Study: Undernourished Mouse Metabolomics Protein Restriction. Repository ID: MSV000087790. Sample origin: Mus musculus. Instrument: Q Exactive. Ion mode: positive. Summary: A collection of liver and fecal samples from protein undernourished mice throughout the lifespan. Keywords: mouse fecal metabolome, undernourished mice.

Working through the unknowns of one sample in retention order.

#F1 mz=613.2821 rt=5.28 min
    67.0541 : 5 [C5H7+]
    81.0697 : 10 [C6H9+]
    86.0963 : 5 [C5H12N+]
    93.0698 : 8 [C7H9+]
    95.0854 : 9 [C7H11+]
    105.0697 : 11 [C8H9+]
    107.0854 : 11 [C8H11+]
    109.1011 : 5 [C8H13+]
    119.0854 : 10 [C9H11+]
    121.1010 : 5 [C9H13+]
    126.0218 : 75 [C2H8NO3S+]
    131.0855 : 8 [C10H11+]
    133.1008 : 7 [C10H13+]
    143.0853 : 6 [C11H11+]
    145.1009 : 10 [C11H13+]
    147.1163 : 5 [C11H15+]
    157.1009 : 12 [C12H13+]
    159.1165 : 14 [C12H15+]
    171.1167 : 9 [C13H15+]
    183.1165 : 7 [C14H15+]
    185.1321 : 10 [C14H17+]
    199.1478 : 14 [C15H19+]
    208.0634 : 13 [C7H14NO4S+]
    209.1322 : 24
    211.1480 : 7 [C16H19+]
    213.1632 : 11 [C16H21+]
    225.1633 : 6 [C17H21+]
    227.1429 : 16 [C16H19O+]
    227.1784 : 9 [C17H23+]
    241.1943 : 5 [C18H25+]
    319.2412 : 19
    337.2514 : 33
    462.2662 : 100
    480.2766 : 58
    498.2873 : 42
    516.2977 : 18 [C26H46NO7S+ (H3NO3S lost)]
Annotation: Composition C26H49N2O10S2+; not identified further. Class: Steroids and steroid derivatives.

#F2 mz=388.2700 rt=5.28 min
    55.0544 : 60 [C4H7+]
    67.0543 : 10 [C5H7+]
    69.0700 : 11 [C5H9+]
    71.0854 : 13 [C5H11+]
    79.0542 : 19 [C6H7+]
    81.0336 : 7 [C5H5O+]
    81.0697 : 10 [C6H9+]
    83.0489 : 53 [C5H7O+]
    86.0964 : 7
    91.0542 : 29 [C7H7+]
    93.0698 : 20 [C7H9+]
    95.0854 : 10 [C7H11+]
    101.0597 : 72 [C5H9O2+]
    105.0697 : 20 [C8H9+]
    107.0493 : 8 [C7H7O+]
    111.0439 : 100 [C6H7O2+]
    117.0701 : 14 [C9H9+]
    119.0854 : 21 [C9H11+]
    121.0648 : 18 [C8H9O+]
    121.1010 : 7 [C9H13+]
    129.0548 : 27 [C6H9O3+]
    131.0857 : 13 [C10H11+]
    133.1012 : 9 [C10H13+]
    147.0654 : 8 [C6H11O4+]
    157.1008 : 7 [C12H13+]
    163.1479 : 8 [C12H19+]
    173.1323 : 13 [C13H17+]
    181.0858 : 17 [C10H13O3+]
    183.1162 : 7 [C14H15+]
    189.1634 : 27 [C14H21+]
    191.1435 : 15 [C13H19O+]
    253.1951 : 9 [C19H25+]
    299.2007 : 13 [C20H27O2+ (H11NO4 lost)]
    317.2100 : 84 [C20H29O3+ (H9NO3 lost)]
    335.2209 : 48 [C20H31O4+ (2 H2O + NH3 lost)]
    353.2307 : 61 [C20H33O5+ (H2O + NH3 lost)]
Annotation: Tentatively 6-keto-PGF1a, CCCCCC(O)C=CC1C(O)CC(O)C1CC(=O)CCCCC(=O)O (C20H34O6, [M+NH4]+).
Chance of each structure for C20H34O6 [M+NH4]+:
0.60 6-keto-PGF1a, CCCCCC(O)C=CC1C(O)CC(O)C1CC(=O)CCCCC(=O)O
0.05 CCCCCC(O)C=CC1C(O)CC2OC(C(O)CCCC(=O)O)CC21
0.04 CCCCCC=CCC(O)C=CC(O)C1CC(O)C(CCCC(=O)O)O1
0.31 none of these

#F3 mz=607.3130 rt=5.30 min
    120.0807 : 7 [C8H10N+]
    124.0756 : 16 [C7H10NO+]
    138.0914 : 8 [C8H12NO+]
    164.0702 : 7 [C9H10NO2+]
    180.1016 : 100 [C10H14NO2+]
    301.1532 : 8 [C17H21N2O3+]
    303.1693 : 41 [C17H23N2O3+]
    482.2264 : 11 [C26H32N3O6+]
Annotation: C33H43N4O7+; most likely C33H42N4O7 as [M+H]+. No structure assigned.

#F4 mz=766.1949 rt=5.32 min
    55.0543 : 6 [C4H7+]
    56.0497 : 8 [C3H6N+]
    60.0446 : 5 [C2H6NO+]
    69.0699 : 9 [C5H9+]
    70.0651 : 48 [C4H8N+]
    72.0807 : 25 [C4H10N+]
    84.0444 : 16 [C4H6NO+]
    84.0806 : 42 [C5H10N+]
    86.0962 : 50 [C5H12N+]
    87.0997 : 6
    91.0541 : 12 [C7H7+]
    110.0712 : 24 [C5H8N3+]
    119.9821 : 5
    120.0441 : 16 [C7H6NO+]
    120.0805 : 16 [C8H10N+]
    129.1020 : 19 [C6H13N2O+]
    136.0757 : 16 [C8H10NO+]
    164.9307 : 6 [C3HO4S2+]
    171.0109 : 36 [C7H7O3S+]
    208.0752 : 7
    232.2362 : 6
    272.0365 : 28
    284.1432 : 15
    306.0786 : 17
    311.1540 : 8 [C22H19N2+]
    396.9661 : 7
    749.1645 : 100 [C37H37N2O9S3+ (NH3 lost)]
Annotation: Tentatively Acid Blue 9, CCN(Cc1cccc(S(=O)(=O)O)c1)c1ccc(C(=C2C=CC(=[N+](CC)Cc3cccc(S(=O)(=O)[O-])c3)C=C2)c2ccccc2S(=O)(=O)O)cc1 or a related isomer (C37H36N2O9S3, [M+NH4]+). A better scan would help confirm this.
Chance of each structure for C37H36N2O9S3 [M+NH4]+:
0.27 Acid Blue 9, CCN(Cc1cccc(S(=O)(=O)O)c1)c1ccc(C(=C2C=CC(=[N+](CC)Cc3cccc(S(=O)(=O)[O-])c3)C=C2)c2ccccc2S(=O)(=O)O)cc1
0.04 C.I. Acid Green 5, CCN(Cc1cccc(S(=O)(=O)O)c1)c1ccc(C(=C2C=CC(=[N+](CC)Cc3cccc(S(=O)(=O)[O-])c3)C=C2)c2ccc(S(=O)(=O)O)cc2)cc1
0.03 CCN(Cc1ccccc1S(=O)(=O)O)c1ccc(C(=C2C=CC(=[N+](CC)Cc3ccccc3S(=O)(=O)O)C=C2)c2ccccc2S(=O)(=O)[O-])cc1
0.66 none of these

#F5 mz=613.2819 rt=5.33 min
    55.0544 : 6 [C4H7+]
    67.0542 : 5 [C5H7+]
    81.0698 : 11 [C6H9+]
    93.0697 : 8 [C7H9+]
    95.0855 : 10 [C7H11+]
    105.0697 : 10 [C8H9+]
    107.0854 : 11 [C8H11+]
    119.0854 : 10 [C9H11+]
    126.0218 : 69 [C2H8NO3S+]
    131.0853 : 7 [C10H11+]
    133.1011 : 8 [C10H13+]
    143.0851 : 5 [C11H11+]
    145.1009 : 12 [C11H13+]
    147.1168 : 7 [C11H15+]
    157.1010 : 11 [C12H13+]
    159.1167 : 14 [C12H15+]
    171.1163 : 9 [C13H15+]
    180.1019 : 10 [C10H14NO2+]
    181.1043 : 5
    183.1166 : 8 [C14H15+]
    185.1321 : 8 [C14H17+]
    197.1322 : 5 [C15H17+]
    199.1477 : 13 [C15H19+]
    208.0636 : 13 [C7H14NO4S+]
    209.1320 : 22
    211.1476 : 7 [C16H19+]
    213.1636 : 13 [C16H21+]
    227.1427 : 18 [C16H19O+]
    227.1779 : 8
    241.1940 : 5 [C18H25+]
    319.2410 : 17
    337.2517 : 33
    462.2661 : 100
    480.2766 : 56
    498.2872 : 42
    516.2973 : 17 [C26H46NO7S+ (H3NO3S lost)]
Annotation: Tentatively 3-Sulfocholyltaurine, CC(CCC(=O)NCCS(=O)(=O)O)C1CCC2C3C(O)CC4CC(OS(=O)(=O)O)CCC4(C)C3CC(O)C12C or a related isomer (C26H45NO10S2, [M+NH4]+).
Chance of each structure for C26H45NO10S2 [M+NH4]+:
0.26 3-Sulfocholyltaurine, CC(CCC(=O)NCCS(=O)(=O)O)C1CCC2C3C(O)CC4CC(OS(=O)(=O)O)CCC4(C)C3CC(O)C12C
0.16 CC(CCC(=O)NCCS(=O)(=O)O)C1CCC2C3C(OS(=O)(=O)O)CC4CC(O)CCC4(C)C3CC(O)C12C
0.58 none of these

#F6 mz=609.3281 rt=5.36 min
    120.0806 : 5 [C8H10N+]
    124.0756 : 19 [C7H10NO+]
    138.0910 : 6 [C8H12NO+]
    164.0708 : 6 [C9H10NO2+]
    180.1016 : 100 [C10H14NO2+]
    287.1386 : 6 [C16H19N2O3+]
    303.1697 : 43 [C17H23N2O3+]
    484.2428 : 8 [C26H34N3O6+]
Annotation: C33H45N4O7+; most likely C33H44N4O7 as [M+H]+. No structure assigned. Class: Tetrapyrroles and derivatives.
Chance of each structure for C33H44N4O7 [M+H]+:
0.30 CCC1=C(C)C(Cc2[nH]c(Cc3[nH]c(CC4NC(=O)C(C)=C4CCO)c(C)c3CCC(=O)O)c(CCC(=O)O)c2C)NC1=O
0.04 CC=C1C(=O)NC(Cc2[nH]c(Cc3[nH]c(=CC4NC(=O)C(C)C4CC)c(=CO)c3CCC(=O)O)c(CCC(=O)O)c2C)C1C
0.04 CCC1C(=O)NC(Cc2[nH]c(Cc3[nH]c(C=C4NC(=O)C(C)C4CC)c(C)c3CCC(=O)O)c(CCC(=O)O)c2C)C1=CO
0.62 none of these

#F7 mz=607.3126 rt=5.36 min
    120.0805 : 7 [C8H10N+]
    122.0601 : 4 [C7H8NO+]
    124.0754 : 16 [C7H10NO+]
    138.0913 : 8 [C8H12NO+]
    164.0703 : 10 [C9H10NO2+]
    180.1017 : 100 [C10H14NO2+]
    257.1285 : 4 [C15H17N2O2+]
    287.1378 : 5 [C16H19N2O3+]
    301.1539 : 4 [C17H21N2O3+]
    303.1696 : 37 [C17H23N2O3+]
    482.2268 : 13 [C26H32N3O6+]
Annotation: C33H43N4O7+; most likely C33H42N4O7 as [M+H]+. No structure assigned.

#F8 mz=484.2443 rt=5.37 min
    55.0544 : 7 [C4H7+]
    81.0701 : 5 [C6H9+]
    83.0853 : 9 [C6H11+]
    110.0598 : 10 [C6H8NO+]
    152.0704 : 18 [C8H10NO2+]
    164.0706 : 6 [C9H10NO2+]
    166.0861 : 8 [C9H12NO2+]
    180.1012 : 11 [C10H14NO2+]
    194.0808 : 4 [C10H12NO3+]
    197.1068 : 6 [C13H13N2+]
    198.1156 : 6
    211.1226 : 5 [C14H15N2+]
    271.1432 : 25 [C16H19N2O2+]
    299.1396 : 7 [C17H19N2O3+]
    303.1707 : 4 [C17H23N2O3+]
    331.1647 : 28 [C18H23N2O4+]
    359.1591 : 100 [C19H23N2O5+]
    484.2415 : 9 [C26H34N3O6+ precursor]
Annotation: C26H34N3O6+; most likely C26H33N3O6 as [M+H]+. No structure assigned. Class: Tetrapyrroles and derivatives.

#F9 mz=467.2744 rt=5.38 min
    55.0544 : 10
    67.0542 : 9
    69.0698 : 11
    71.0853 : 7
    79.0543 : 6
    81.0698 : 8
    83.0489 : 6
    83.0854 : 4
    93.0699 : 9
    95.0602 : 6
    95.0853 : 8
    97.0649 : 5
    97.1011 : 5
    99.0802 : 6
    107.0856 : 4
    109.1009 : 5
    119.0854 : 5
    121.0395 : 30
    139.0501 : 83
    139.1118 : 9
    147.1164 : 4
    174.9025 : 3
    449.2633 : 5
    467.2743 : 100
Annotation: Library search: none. Candidate ion formulas, none certain: C24H39N2O7+, score 0.84. If C24H39N2O7+: assigned ions: 449.2633 C24H37N2O6+, 147.1164 C11H15+, 139.1118 C9H15O+, 139.0501 C6H7N2O2+, 121.0395 C6H5N2O+, 119.0854 C9H11+, 109.1009 C8H13+, 107.0856 C8H11+, 99.0802 C6H11O+, 97.1011 C7H13+, 97.0649 C6H9O+, 95.0853 C7H11+, 95.0602 C5H7N2+, 93.0699 C7H9+, 83.0854 C6H11+, 83.0489 C5H7O+, 81.0698 C6H9+, 79.0543 C6H7+, 71.0853 C5H11+, 69.0698 C5H9+, 67.0542 C5H7+, 55.0544 C4H7+.

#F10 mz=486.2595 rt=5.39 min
    83.0853 : 4 [C6H11+]
    96.0807 : 6 [C6H10N+]
    108.0805 : 10 [C7H10N+]
    120.0809 : 7 [C8H10N+]
    122.0961 : 4 [C8H12N+]
    124.0758 : 5 [C7H10NO+]
    134.0599 : 8 [C8H8NO+]
    138.0911 : 4 [C8H12NO+]
    150.0912 : 5 [C9H12NO+]
    152.0704 : 59 [C8H10NO2+]
    166.0860 : 10 [C9H12NO2+]
    168.1017 : 22 [C9H14NO2+]
    180.1017 : 100 [C10H14NO2+]
    194.0809 : 41 [C10H12NO3+]
    293.1858 : 13 [C16H25N2O3+]
    305.1855 : 13 [C17H25N2O3+]
    360.1625 : 4
    486.2559 : 10 [C26H36N3O6+ precursor]
Annotation: C26H36N3O6+; most likely C26H35N3O6 as [M+H]+. No structure assigned.
Chance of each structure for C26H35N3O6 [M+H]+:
0.12 CCC1C(=O)NC(Cc2[nH]c(Cc3[nH]c(C=O)c(C)c3CCC(=O)O)c(CCC(=O)O)c2C)C1C (in silico)
0.88 none of these

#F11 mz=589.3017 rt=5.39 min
    86.0963 : 5 [C5H12N+]
    137.0597 : 8 [C8H9O2+]
    211.1228 : 8 [C14H15N2+]
    224.1295 : 4
    225.1386 : 4 [C15H17N2+]
    297.1233 : 11 [C17H17N2O3+]
    299.1383 : 17 [C17H19N2O3+]
    303.1354 : 4
    318.1594 : 13 [C20H20N3O+]
    331.1709 : 4
    332.1761 : 7 [C21H22N3O+]
    333.1825 : 39 [C21H23N3O+•]
    346.1906 : 93 [C22H24N3O+]
    348.2062 : 27 [C22H26N3O+]
    392.1955 : 9 [C23H26N3O3+]
    404.1964 : 7 [C24H26N3O3+]
    405.2034 : 13
    406.2111 : 23 [C24H28N3O3+]
    421.2344 : 9 [C22H33N2O6+]
    450.2053 : 5 [C30H28NO3+]
    464.2172 : 86 [C26H30N3O5+]
    465.2249 : 49
    466.2306 : 8
    589.3007 : 100 [C33H41N4O6+ precursor]
Annotation: C33H41N4O6+; most likely C33H40N4O6 as [M+H]+. No structure assigned.
Chance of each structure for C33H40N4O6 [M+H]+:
0.10 CC=C1C(=CC2=NC(=Cc3[nH]c(CC4NC(=O)C(CC)=C4C)c(C)c3CCC(=O)O)C(CCC(=O)O)=C2C)NC(=O)C1C (in silico)
0.90 none of these

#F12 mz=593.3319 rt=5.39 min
    55.0542 : 5 [C4H7+]
    89.0601 : 7
    90.9486 : 5
    136.0757 : 10 [C8H10NO+]
    164.0706 : 12 [C9H10NO2+]
    180.1014 : 17 [C10H14NO2+]
    211.1222 : 16 [C14H15N2+]
    212.1322 : 9
    225.1396 : 9
    270.1354 : 7
    271.1428 : 11 [C16H19N2O2+]
    283.1428 : 6 [C17H19N2O2+]
    285.1598 : 38 [C17H21N2O2+]
    299.1387 : 7 [C17H19N2O3+]
    300.1417 : 6
    303.1690 : 13 [C17H23N2O3+]
    343.1654 : 36 [C19H23N2O4+]
    344.1721 : 93 [C19H24N2O4+•]
    467.2370 : 7
    468.2472 : 20 [C26H34N3O5+]
    469.2528 : 8
    593.3309 : 100 [C33H45N4O6+ precursor]
Annotation: C33H45N4O6+; most likely C33H44N4O6 as [M+H]+. No structure assigned. Class: Tetrapyrroles and derivatives.
Chance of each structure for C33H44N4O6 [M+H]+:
0.17 CCC1=C(C)C(CC2=NC(=Cc3[nH]c(CC4NC(=O)C(C)C4CC)c(C)c3CCC(=O)O)C(CCC(=O)O)=C2C)NC1=O (in silico)
0.83 none of these

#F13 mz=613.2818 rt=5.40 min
    55.0544 : 5 [C4H7+]
    81.0698 : 10 [C6H9+]
    93.0698 : 6 [C7H9+]
    95.0854 : 9 [C7H11+]
    105.0697 : 10 [C8H9+]
    107.0853 : 9 [C8H11+]
    109.1012 : 5 [C8H13+]
    119.0854 : 10 [C9H11+]
    121.1008 : 5 [C9H13+]
    126.0218 : 74 [C2H8NO3S+]
    131.0853 : 6 [C10H11+]
    133.1013 : 7 [C10H13+]
    143.0854 : 7 [C11H11+]
    145.1009 : 9 [C11H13+]
    147.1166 : 7 [C11H15+]
    157.1009 : 12 [C12H13+]
    159.1167 : 12 [C12H15+]
    169.1008 : 6 [C13H13+]
    171.1171 : 8 [C13H15+]
    180.1016 : 22 [C10H14NO2+]
    181.1052 : 9
    183.1167 : 7 [C14H15+]
    185.1323 : 10 [C14H17+]
    199.1478 : 13 [C15H19+]
    208.0635 : 12 [C7H14NO4S+]
    209.1322 : 22
    211.1479 : 6 [C16H19+]
    213.1634 : 12 [C16H21+]
    227.1426 : 16 [C16H19O+]
    227.1781 : 8
    319.2412 : 18
    337.2515 : 30
    462.2662 : 100
    480.2767 : 56
    498.2875 : 40
    516.2980 : 17 [C26H46NO7S+ (H3NO3S lost)]
Annotation: Composition C26H49N2O10S2+; not identified further.

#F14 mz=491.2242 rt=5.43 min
    67.0543 : 5 [C5H7+]
    70.0288 : 7 [C3H4NO+]
    79.0541 : 6 [C6H7+]
    81.0697 : 7 [C6H9+]
    88.0392 : 100 [C3H6NO2+]
    91.0541 : 9 [C7H7+]
    93.0697 : 5 [C7H9+]
    95.0854 : 4 [C7H11+]
    105.0697 : 10 [C8H9+]
    107.0857 : 5 [C8H11+]
    119.0854 : 8 [C9H11+]
    120.0111 : 7 [C3H6NO2S+]
    133.1010 : 5 [C10H13+]
    153.9993 : 4 [C3H8NO2S2+]
    402.1754 : 29 [C19H32NO4S2+ (C3H7NO2 lost)]
    491.2238 : 21 [C22H39N2O6S2+ precursor]
Annotation: C22H39N2O6S2+; most likely C22H38N2O6S2 as [M+H]+. No structure assigned.

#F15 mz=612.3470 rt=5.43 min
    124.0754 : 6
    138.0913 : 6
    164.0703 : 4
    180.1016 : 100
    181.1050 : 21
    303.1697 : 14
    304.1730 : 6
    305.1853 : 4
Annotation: Ion formula probably C33H47N4O7+. What was isolated is the M+1 isotope of that ion.

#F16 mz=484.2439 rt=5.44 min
    83.0853 : 5 [C6H11+]
    110.0601 : 11 [C6H8NO+]
    134.0598 : 4 [C8H8NO+]
    138.0549 : 5 [C7H8NO2+]
    152.0704 : 21 [C8H10NO2+]
    166.0861 : 15 [C9H12NO2+]
    180.1014 : 16 [C10H14NO2+]
    271.1434 : 17 [C16H19N2O2+]
    299.1385 : 4 [C17H19N2O3+]
    303.1702 : 7 [C17H23N2O3+]
    331.1645 : 29 [C18H23N2O4+]
    359.1591 : 100 [C19H23N2O5+]
    484.2444 : 8 [C26H34N3O6+ precursor]
Annotation: C26H34N3O6+; most likely C26H33N3O6 as [M+H]+. No structure assigned.
